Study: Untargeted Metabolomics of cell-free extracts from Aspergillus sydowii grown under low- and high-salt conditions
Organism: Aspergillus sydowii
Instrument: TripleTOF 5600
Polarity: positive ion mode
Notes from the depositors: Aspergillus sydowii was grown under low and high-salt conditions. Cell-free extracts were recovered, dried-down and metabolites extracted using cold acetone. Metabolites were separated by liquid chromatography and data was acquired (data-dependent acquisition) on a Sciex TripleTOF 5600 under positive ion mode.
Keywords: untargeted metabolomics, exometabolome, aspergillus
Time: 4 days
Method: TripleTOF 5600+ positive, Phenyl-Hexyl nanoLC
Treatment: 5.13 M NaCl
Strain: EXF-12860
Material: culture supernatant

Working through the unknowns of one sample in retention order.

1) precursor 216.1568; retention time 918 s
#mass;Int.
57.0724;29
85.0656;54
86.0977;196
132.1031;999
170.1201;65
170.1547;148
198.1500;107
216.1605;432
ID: Tentative composition C11H22NO3+. This scan alone may not settle the call.

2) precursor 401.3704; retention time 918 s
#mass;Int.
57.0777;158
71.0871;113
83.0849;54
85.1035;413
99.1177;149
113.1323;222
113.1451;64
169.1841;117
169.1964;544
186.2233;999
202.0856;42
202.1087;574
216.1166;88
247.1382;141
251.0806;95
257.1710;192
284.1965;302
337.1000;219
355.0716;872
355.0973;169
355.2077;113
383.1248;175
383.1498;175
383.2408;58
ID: By mass alone: 113.1323 C8H17+, 99.1177 C7H15+, 83.0849 C6H11+.

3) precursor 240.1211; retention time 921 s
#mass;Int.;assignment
126.0492;29;
136.1118;208;C9H14N+
138.0569;46;
148.1165;11;
163.9079;11;
169.0787;23;
176.1465;35;
182.1167;999;C10H16NO2+ (loss of C2H2O2)
194.1177;661;C11H16NO2+ (loss of CH2O2)
198.0800;49;
198.9590;37;
212.1247;184;
222.0724;52;
222.0920;97;
222.1081;182;
222.1418;26;
222.1607;26;
240.1217;600;C12H18NO4+ (precursor)
ID: Tentative composition C12H18NO4+. This ion alone may not settle the call.

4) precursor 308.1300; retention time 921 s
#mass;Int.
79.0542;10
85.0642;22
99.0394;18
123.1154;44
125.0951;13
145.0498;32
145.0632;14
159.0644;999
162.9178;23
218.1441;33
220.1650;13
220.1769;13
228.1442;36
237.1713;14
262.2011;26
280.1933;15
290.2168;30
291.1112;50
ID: Formula candidates: C12H22NO8+ (43% of fragment height).

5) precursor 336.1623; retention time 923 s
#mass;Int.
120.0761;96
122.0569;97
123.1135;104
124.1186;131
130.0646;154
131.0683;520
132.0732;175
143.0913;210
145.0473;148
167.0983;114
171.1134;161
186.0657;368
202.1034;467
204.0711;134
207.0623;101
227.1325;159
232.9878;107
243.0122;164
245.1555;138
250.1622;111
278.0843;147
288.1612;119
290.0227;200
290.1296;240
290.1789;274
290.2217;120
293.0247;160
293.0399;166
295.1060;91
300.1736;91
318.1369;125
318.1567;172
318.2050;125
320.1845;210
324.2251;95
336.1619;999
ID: Neutral losses: CH4S to 288.1612. By mass alone: 130.0646 C9H8N+. Often a marker: 130.0646 (indole methylene); isomers are possible.

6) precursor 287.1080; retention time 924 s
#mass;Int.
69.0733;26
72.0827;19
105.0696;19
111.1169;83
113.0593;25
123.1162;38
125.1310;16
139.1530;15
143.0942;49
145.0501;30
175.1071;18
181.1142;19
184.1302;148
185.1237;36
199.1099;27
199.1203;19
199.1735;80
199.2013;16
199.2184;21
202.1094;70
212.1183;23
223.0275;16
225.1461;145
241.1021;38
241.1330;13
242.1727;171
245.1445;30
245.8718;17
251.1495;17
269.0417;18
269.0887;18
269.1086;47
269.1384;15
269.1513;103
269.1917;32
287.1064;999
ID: By mass alone: 123.1162 C9H15+, 111.1169 C8H15+, 105.0696 C8H9+.

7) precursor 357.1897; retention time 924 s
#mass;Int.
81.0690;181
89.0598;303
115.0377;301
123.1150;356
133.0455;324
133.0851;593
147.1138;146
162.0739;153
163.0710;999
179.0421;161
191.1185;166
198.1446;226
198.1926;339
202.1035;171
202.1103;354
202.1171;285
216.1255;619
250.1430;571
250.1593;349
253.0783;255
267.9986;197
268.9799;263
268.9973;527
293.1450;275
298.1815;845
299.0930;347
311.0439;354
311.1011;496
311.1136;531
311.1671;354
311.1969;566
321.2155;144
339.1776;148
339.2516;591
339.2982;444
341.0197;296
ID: Neutral losses: HCl to 321.2155. By mass alone: 89.0598 C4H9O2+, 81.0690 C6H9+. Often a marker: 89.0598 (polyethylene glycol unit); isomers are possible. Formula candidates: C17H30N2O4P+ (49% of fragment height).

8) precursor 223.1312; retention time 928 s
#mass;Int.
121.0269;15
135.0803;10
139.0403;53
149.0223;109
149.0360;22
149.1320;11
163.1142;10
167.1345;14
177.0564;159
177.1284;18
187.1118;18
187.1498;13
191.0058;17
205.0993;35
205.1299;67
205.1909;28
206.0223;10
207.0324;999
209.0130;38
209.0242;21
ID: Ion C13H19O3+, likely [M+H]+ of C13H18O3; structure open.

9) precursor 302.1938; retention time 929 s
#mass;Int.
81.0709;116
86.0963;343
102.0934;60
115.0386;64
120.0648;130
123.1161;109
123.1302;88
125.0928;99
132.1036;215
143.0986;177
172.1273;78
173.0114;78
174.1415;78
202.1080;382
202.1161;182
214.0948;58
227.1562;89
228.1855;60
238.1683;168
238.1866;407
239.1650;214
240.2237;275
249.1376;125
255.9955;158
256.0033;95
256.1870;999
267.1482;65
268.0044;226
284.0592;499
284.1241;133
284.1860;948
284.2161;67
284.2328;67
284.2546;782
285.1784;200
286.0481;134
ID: Ion C15H28NO5+, likely [M+H]+ of C15H27NO5; structure open.

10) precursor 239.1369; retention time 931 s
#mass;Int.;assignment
69.0713;12;
80.0497;50;C5H6N+
91.0541;12;
121.1024;10;
123.0045;52;
133.0684;83;
137.0747;18;
147.1167;11;
148.1109;11;
151.0347;88;
151.0763;19;
155.0858;16;
165.0110;80;
175.1080;16;
175.1537;23;
185.1272;17;
193.0452;184;
193.1323;999;C11H17N2O+ (loss of CH2O2)
197.0742;90;
203.1388;49;
203.1841;18;
219.1278;18;
221.0820;65;
221.1041;28;
221.1193;23;
221.1355;29;
221.1562;94;
ID: Ion C12H19N2O3+, likely [M+H]+ of C12H18N2O3; structure open.

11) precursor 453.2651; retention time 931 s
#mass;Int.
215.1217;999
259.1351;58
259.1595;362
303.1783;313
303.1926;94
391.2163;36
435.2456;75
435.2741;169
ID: Tentative composition C21H41O10+. This ion alone may not settle the call. Some main peaks are unassigned, so the spectrum may be mixed.

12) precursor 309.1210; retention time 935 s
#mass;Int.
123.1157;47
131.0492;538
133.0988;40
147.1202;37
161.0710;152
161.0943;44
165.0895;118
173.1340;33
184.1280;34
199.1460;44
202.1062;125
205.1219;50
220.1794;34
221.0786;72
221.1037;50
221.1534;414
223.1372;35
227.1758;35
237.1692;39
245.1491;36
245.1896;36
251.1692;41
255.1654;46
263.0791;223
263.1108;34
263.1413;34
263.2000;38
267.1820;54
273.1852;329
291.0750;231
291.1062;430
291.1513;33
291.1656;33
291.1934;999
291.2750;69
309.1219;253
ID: Tentative composition C18H17N2O3+.

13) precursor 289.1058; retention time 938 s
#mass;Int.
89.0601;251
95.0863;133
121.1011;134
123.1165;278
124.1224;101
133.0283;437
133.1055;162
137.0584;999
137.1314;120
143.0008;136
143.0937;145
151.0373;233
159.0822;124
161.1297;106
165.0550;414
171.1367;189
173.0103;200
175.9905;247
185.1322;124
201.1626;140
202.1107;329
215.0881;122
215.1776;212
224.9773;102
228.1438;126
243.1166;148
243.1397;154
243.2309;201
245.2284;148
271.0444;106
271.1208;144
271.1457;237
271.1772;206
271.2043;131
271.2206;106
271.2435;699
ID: Tentative composition C16H17O5+. This scan alone may not settle the call.

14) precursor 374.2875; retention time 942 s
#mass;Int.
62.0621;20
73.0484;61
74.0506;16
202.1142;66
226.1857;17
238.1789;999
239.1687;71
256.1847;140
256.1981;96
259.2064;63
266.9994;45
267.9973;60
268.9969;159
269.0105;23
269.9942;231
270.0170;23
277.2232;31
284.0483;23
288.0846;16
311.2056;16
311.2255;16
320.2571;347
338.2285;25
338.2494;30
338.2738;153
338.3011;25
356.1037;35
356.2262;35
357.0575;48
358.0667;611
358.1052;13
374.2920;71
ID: Tentative composition C20H40NO5+. This ion alone may not settle the call.

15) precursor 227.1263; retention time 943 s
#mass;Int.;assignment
83.0870;10;
97.1066;30;
125.0726;14;
131.0894;11;
135.1151;138;
139.0785;23;
139.1111;11;
139.9581;15;
141.0879;11;
145.0998;39;
147.1160;16;
149.0585;12;
149.1316;45;C11H17+ (loss of CH2O4)
151.1119;24;
152.9768;12;
153.1001;20;
153.1301;91;
163.1094;192;
177.1368;13;
181.1164;17;
181.1274;51;
181.1362;13;
181.1428;43;
186.0037;26;
191.1037;16;
191.1152;49;
191.1756;27;
199.1740;36;
208.9956;23;
209.0608;33;
209.1155;999;C12H17O3+ (loss of H2O)
209.1525;160;
209.2016;35;
210.9899;14;
211.0320;42;
227.1239;259;
ID: Ion C12H19O4+, likely [M+H]+ of C12H18O4; structure open.

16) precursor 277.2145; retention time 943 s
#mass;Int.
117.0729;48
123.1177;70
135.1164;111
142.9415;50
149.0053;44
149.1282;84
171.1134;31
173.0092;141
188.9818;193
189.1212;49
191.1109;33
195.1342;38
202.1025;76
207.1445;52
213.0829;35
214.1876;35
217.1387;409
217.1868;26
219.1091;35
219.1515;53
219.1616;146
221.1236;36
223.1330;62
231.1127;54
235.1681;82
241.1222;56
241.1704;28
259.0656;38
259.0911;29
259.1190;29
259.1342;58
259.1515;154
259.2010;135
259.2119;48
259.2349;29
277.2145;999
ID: Tentative composition C18H29O2+.
